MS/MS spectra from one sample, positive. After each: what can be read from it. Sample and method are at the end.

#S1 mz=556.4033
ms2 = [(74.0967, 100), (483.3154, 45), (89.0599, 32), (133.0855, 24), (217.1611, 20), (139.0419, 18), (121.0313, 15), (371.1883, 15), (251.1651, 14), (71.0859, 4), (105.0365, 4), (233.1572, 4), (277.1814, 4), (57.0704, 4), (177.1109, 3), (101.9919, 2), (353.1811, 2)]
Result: Low-mass fragments fit 89.0599 C4H9O2+, 74.0967 C4H12N+. Eluted at 1321 s.

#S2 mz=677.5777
ms2 = [(115.0863, 100, "C5H11N2O+"), (70.0655, 24, "C4H8N+"), (377.3149, 21, "C23H41N2O2+"), (184.0724, 20, "C9H12O4+•"), (378.2990, 12, "C23H40NO3+"), (395.3256, 10, "C23H43N2O3+"), (536.4725, 10), (116.0704, 9, "C5H10NO2+"), (151.0834, 9), (419.3224, 7), (359.3040, 6, "C23H39N2O+"), (81.0702, 5, "C6H9+"), (549.4487, 5, "C34H61O5+"), (95.0854, 3), (57.0703, 3), (83.0855, 3), (67.9360, 2), (97.1016, 2)]
Result: [M+H]+ of C41H76N2O5; a weak lead is CCCC=CCC=CCCCCCCCC(=O)OC(CCCCCCCCCCC)CCCCCCCC(=O)NC(CCCN)C(=O)O or something close to it. (p = 0.53). Eluted at 1322 s.

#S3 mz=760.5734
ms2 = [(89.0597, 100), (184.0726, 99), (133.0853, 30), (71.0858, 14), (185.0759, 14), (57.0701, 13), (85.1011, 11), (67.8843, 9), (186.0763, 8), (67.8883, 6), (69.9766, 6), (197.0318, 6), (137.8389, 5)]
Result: Low-mass fragments fit 89.0597 C4H9O2+, 85.1011 C6H13+, 71.0858 C5H11+, 57.0701 C4H9+. Eluted at 1323 s.

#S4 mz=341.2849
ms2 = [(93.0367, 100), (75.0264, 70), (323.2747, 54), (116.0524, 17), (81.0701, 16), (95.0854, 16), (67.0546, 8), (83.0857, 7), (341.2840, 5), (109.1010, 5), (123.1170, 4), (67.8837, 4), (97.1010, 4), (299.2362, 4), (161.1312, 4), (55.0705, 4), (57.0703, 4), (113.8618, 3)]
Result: Precursor loses H2O to 323.2747. Low-mass fragments fit 95.0854 C7H11+, 83.0857 C6H11+, 81.0701 C6H9+, 67.0546 C5H7+. Ranked ion formulas (unconfirmed): C21H41OS+ 0.22. Eluted at 1324 s.

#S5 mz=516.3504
ms2 = [(73.0287, 100, "C3H5O2+"), (89.0598, 94), (133.0853, 61), (165.0902, 58, "C10H13O2+"), (57.0703, 48, "C4H9+"), (277.2142, 47, "C18H29O2+"), (121.0643, 41, "C8H9O+"), (233.1888, 37, "C16H25O+"), (209.1166, 25, "C12H17O3+"), (359.2040, 23, "C18H31O7+"), (177.1110, 10), (87.0443, 8, "C4H7O2+"), (147.0797, 7, "C10H11O+"), (259.0297, 5), (226.0464, 5), (103.0831, 5), (78.9124, 4)]
Result: Ion C27H50NO8+, likely [M+NH4]+ of C27H46O8; structure open. (p = 0.84). Eluted at 1324 s.
Ranked candidates for C27H46O8 [M+NH4]+: 0.16 CC(C)(C)CC(C)(C)c1ccc(OCCOCCOCCOCCOCCOCCOC=O)cc1 (in silico); 0.84 none of these

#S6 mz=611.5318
ms2 = [(129.1017, 100, "C6H13N2O+"), (84.0809, 94, "C5H10N+"), (369.3092, 46, "C21H41N2O3+"), (147.1121, 24, "C6H15N2O2+"), (387.3196, 22, "C21H43N2O4+"), (130.0857, 19, "C6H12NO2+"), (611.5325, 16, "C36H71N2O5+ (precursor)"), (351.2988, 14, "C21H39N2O2+"), (371.3246, 9, "C21H43N2O3+"), (308.2934, 8, "C20H38NO+"), (223.2044, 7, "C15H27O+"), (383.3255, 7, "C22H43N2O3+"), (306.2772, 6, "C20H36NO+"), (333.2888, 5, "C21H37N2O+"), (155.0807, 4, "C7H11N2O2+"), (352.2823, 4), (401.3349, 4), (173.0910, 4), (101.1072, 3), (97.1010, 3), (83.0856, 3), (81.0700, 2)]
Result: [M+H]+ of C36H70N2O5; a weak lead is 5-amino-2-(9-undecanoyloxyicosanoylamino)pentanoic acid, CCCCCCCCCCCC(CCCCCCCC(=O)NC(CCCN)C(=O)O)OC(=O)CCCCCCCCCC or something close to it. Class: Carboxylic acids and derivatives. (p = 0.53). Eluted at 1325 s.

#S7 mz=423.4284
ms2 = [(84.0809, 100, "C5H10N+"), (423.4289, 68, "C27H55N2O+ (precursor)"), (123.1165, 67, "C9H15+"), (58.0656, 66, "C3H8N+"), (350.3402, 33, "C23H44NO+ loss of C4H11N"), (406.4022, 18, "C27H52NO+ loss of NH3"), (151.0748, 13), (378.2641, 13), (284.2919, 6), (95.0854, 6, "C7H11+"), (57.0704, 4), (175.9149, 4), (262.9008, 3), (98.1376, 3), (190.0031, 3), (60.9587, 3), (51.0544, 3)]
Result: [M+H]+ of C27H54N2O; probably N-(2,2,6,6-tetramethylpiperidin-4-yl)octadecanamide, CCCCCCCCCCCCCCCCCC(=O)NC1CC(C)(C)NC(C)(C)C1 or a near isomer. Class: Fatty Acyls. (p = 0.76). Eluted at 1326 s.
Ranked candidates for C27H54N2O [M+H]+: 0.76 N-(2,2,6,6-tetramethylpiperidin-4-yl)octadecanamide, CCCCCCCCCCCCCCCCCC(=O)NC1CC(C)(C)NC(C)(C)C1; 0.24 none of these

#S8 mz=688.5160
ms2 = [(89.0597, 100, "C4H9O2+"), (547.4702, 62), (133.0852, 39, "C6H13O3+"), (184.0724, 28, "C9H12O4+•"), (71.0857, 26, "C5H11+"), (57.0704, 26, "C4H9+"), (85.1012, 20, "C6H13+"), (137.0680, 16), (81.0700, 15, "C6H9+"), (121.1002, 15, "C9H13+"), (237.2199, 14, "C16H29O+"), (95.0855, 13, "C7H11+"), (97.1012, 13, "C7H13+"), (135.1160, 12, "C10H15+"), (69.0701, 11, "C5H9+"), (83.0855, 10, "C6H11+"), (109.1007, 10, "C8H13+"), (219.2099, 9, "C16H27+"), (311.2563, 8, "C19H35O3+"), (123.1164, 8, "C9H15+"), (73.0649, 8, "C4H9O+"), (67.0544, 8, "C5H7+")]
Result: Tentative composition C34H74NO12+. (p = 0.58). Eluted at 1327 s.
Ranked candidates for C34H70O12 [M+NH4]+: 0.18 CCCCCCCCCCCCOCCOCCOCCOCCOCCOCCOCCOCCOCCOCCOCCO; 0.82 none of these

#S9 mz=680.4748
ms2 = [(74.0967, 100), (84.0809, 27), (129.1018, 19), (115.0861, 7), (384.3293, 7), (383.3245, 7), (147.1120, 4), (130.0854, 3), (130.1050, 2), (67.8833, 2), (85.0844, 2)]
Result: Low-mass fragments fit 115.0861 C5H11N2O+, 84.0809 C5H10N+, 74.0967 C4H12N+. Eluted at 1328 s.

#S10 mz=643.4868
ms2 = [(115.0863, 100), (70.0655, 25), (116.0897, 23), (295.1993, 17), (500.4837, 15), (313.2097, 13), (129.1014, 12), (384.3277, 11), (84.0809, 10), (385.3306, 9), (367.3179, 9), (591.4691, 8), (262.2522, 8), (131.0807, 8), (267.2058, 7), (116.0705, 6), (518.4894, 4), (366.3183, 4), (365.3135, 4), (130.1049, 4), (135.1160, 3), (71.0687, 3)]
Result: Low-mass fragments fit 131.0807 C5H11N2O2+, 116.0705 C5H10NO2+, 115.0863 C5H11N2O+, 84.0809 C5H10N+, 70.0655 C4H8N+. Ranked ion formulas (unconfirmed): C35H67N2O8+ 0.14. Eluted at 1328 s.

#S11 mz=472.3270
ms2 = [(137.0260, 100, "C4H9O3S+"), (181.0519, 61, "C6H13O4S+"), (89.0599, 53, "C4H9O2+"), (57.0704, 29, "C4H9+"), (71.0858, 26, "C5H11+"), (293.1768, 25), (145.1217, 21, "C8H17O2+"), (287.1151, 10, "C10H23O7S+"), (74.0967, 10), (101.0960, 9, "C6H13O+"), (199.0634, 5, "C6H15O5S+"), (82.9788, 4, "H3O3S+"), (133.0855, 4)]
Result: Tentative composition C22H50NO7S+. (p = 0.69). Eluted at 1329 s.

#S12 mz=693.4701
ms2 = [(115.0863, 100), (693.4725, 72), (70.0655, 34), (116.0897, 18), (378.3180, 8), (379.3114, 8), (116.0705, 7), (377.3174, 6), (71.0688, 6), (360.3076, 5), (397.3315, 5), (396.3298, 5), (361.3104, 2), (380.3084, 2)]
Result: Low-mass fragments fit 116.0705 C5H10NO2+, 115.0863 C5H11N2O+, 70.0655 C4H8N+. Eluted at 1331 s.

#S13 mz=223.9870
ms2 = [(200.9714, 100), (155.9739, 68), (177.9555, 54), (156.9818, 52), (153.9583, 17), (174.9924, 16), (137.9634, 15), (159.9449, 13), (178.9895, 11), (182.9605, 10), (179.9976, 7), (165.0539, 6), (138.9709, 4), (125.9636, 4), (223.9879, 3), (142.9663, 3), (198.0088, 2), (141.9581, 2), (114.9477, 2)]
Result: Likely inorganic or metal-containing ion. (p = 0.80). Eluted at 1332 s.

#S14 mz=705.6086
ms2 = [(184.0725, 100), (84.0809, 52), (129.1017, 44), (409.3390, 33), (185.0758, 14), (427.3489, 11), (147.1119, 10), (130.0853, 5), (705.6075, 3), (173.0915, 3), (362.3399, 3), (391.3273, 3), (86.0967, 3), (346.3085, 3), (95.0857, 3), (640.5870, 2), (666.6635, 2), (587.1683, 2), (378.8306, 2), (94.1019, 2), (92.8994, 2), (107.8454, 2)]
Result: Low-mass fragments fit 147.1119 C6H15N2O2+, 84.0809 C5H10N+. Eluted at 1333 s.

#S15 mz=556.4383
ms2 = [(89.0598, 100, "C4H9O2+"), (71.0858, 34, "C5H11+"), (133.0854, 32, "C6H13O3+"), (57.0704, 26, "C4H9+"), (101.0960, 19, "C6H13O+"), (145.1216, 18, "C8H17O2+"), (73.0650, 11, "C4H9O+"), (177.1110, 9, "C8H17O4+"), (117.0908, 8, "C6H13O2+"), (55.0548, 7, "C4H7+"), (83.0857, 7, "C6H11+"), (74.0967, 5), (113.1322, 4, "C8H17+"), (189.1474, 4), (87.0441, 4)]
Result: [M+NH4]+ of C28H58O9; probably Octaethylene glycol monododecyl ether, CCCCCCCCCCCCOCCOCCOCCOCCOCCOCCOCCOCCO or a near isomer. Class: Organooxygen compounds. (p = 0.72). Eluted at 1334 s.
Ranked candidates for C28H58O9 [M+NH4]+: 0.72 Octaethylene glycol monododecyl ether, CCCCCCCCCCCCOCCOCCOCCOCCOCCOCCOCCOCCO; 0.28 none of these

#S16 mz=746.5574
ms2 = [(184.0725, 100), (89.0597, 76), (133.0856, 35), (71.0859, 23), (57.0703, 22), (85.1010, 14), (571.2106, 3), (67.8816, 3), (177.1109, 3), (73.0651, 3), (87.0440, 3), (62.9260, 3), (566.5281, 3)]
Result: Low-mass fragments fit 89.0597 C4H9O2+, 85.1010 C6H13+, 71.0859 C5H11+, 57.0703 C4H9+. Eluted at 1335 s.

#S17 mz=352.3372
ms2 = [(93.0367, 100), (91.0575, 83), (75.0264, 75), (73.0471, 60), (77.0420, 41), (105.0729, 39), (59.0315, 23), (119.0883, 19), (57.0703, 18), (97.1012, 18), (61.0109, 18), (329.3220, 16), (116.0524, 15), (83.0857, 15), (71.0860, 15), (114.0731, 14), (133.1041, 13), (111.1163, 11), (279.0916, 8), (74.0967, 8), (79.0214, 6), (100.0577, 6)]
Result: Low-mass fragments fit 111.1163 C8H15+, 97.1012 C7H13+, 83.0857 C6H11+, 74.0967 C4H12N+, 71.0860 C5H11+, 57.0703 C4H9+. Eluted at 1341 s.

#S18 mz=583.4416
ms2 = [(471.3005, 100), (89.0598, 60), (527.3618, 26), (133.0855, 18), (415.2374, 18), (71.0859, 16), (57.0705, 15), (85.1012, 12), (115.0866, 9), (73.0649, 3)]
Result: Tentative composition C30H63O10+. This scan alone may not settle the call. Some main peaks are unassigned, so the spectrum may be mixed. Eluted at 1341 s.

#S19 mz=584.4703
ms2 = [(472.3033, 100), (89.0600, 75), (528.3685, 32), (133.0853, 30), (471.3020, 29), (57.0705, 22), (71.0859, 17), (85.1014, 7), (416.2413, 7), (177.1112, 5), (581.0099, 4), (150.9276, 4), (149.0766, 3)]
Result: Ion formula C30H66NO9+; adduct and structure open. Some main peaks are unassigned, so the spectrum may be mixed. Eluted at 1347 s.

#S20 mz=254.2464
ms2 = [(254.2467, 100, "C16H32NO+ (precursor)"), (98.9841, 54), (97.1011, 48, "C7H13+"), (83.0858, 48, "C6H11+"), (219.2100, 41, "C16H27+ loss of H2O + NH3"), (69.0703, 32, "C5H9+"), (57.0704, 24, "C4H9+"), (135.1166, 24, "C10H15+"), (237.2207, 23, "C16H29O+ loss of NH3"), (95.0856, 23, "C7H11+"), (149.1324, 21), (114.0911, 20, "C6H12NO+"), (100.0757, 18, "C5H10NO+"), (121.1009, 18, "C9H13+"), (97.0653, 17, "C6H9O+"), (111.1168, 17, "C8H15+"), (71.0859, 10, "C5H11+"), (107.0854, 9, "C8H11+"), (55.0549, 9, "C4H7+"), (81.0703, 9, "C6H9+"), (109.1013, 8, "C8H13+"), (125.0958, 8, "C8H13O+")]
Result: Ion formula C16H32NO+; adduct and structure open. Class: Fatty Acyls. (p = 1.00). Eluted at 1347 s.

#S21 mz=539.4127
ms2 = [(89.0598, 100, "C4H9O2+"), (133.0854, 29, "C6H13O3+"), (57.0704, 29, "C4H9+"), (71.0859, 29, "C5H11+"), (85.1013, 18, "C6H13+"), (184.0723, 5), (73.0649, 4), (81.0700, 3), (297.2990, 3), (353.9005, 3), (87.0442, 3), (318.1423, 3), (474.9950, 3), (53.0337, 2), (71.0541, 2)]
Result: [M+H]+ of C28H58O9; probably Octaethylene glycol monododecyl ether, CCCCCCCCCCCCOCCOCCOCCOCCOCCOCCOCCOCCO or a near isomer. Class: Organooxygen compounds. (p = 0.71). Eluted at 1349 s.
Ranked candidates for C28H58O9 [M+H]+: 0.71 Octaethylene glycol monododecyl ether, CCCCCCCCCCCCOCCOCCOCCOCCOCCOCCOCCOCCO; 0.29 none of these

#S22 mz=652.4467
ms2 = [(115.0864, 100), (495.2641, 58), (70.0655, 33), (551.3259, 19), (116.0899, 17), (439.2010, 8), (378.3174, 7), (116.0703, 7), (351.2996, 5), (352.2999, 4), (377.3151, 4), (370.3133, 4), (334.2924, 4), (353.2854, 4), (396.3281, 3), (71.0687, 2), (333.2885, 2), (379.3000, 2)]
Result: Low-mass fragments fit 116.0703 C5H10NO2+, 115.0864 C5H11N2O+, 70.0655 C4H8N+. Eluted at 1350 s.

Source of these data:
Organism: Postechiella marina
Instrument: Q Exactive Plus
Preparation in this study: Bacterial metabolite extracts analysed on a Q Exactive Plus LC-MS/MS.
Setting: Wadden Sea isolate
Material: bacterial metabolite extract
Data set: microbeMASST submission MPI Bremen
Keywords: Bacteria, Metabolite extract
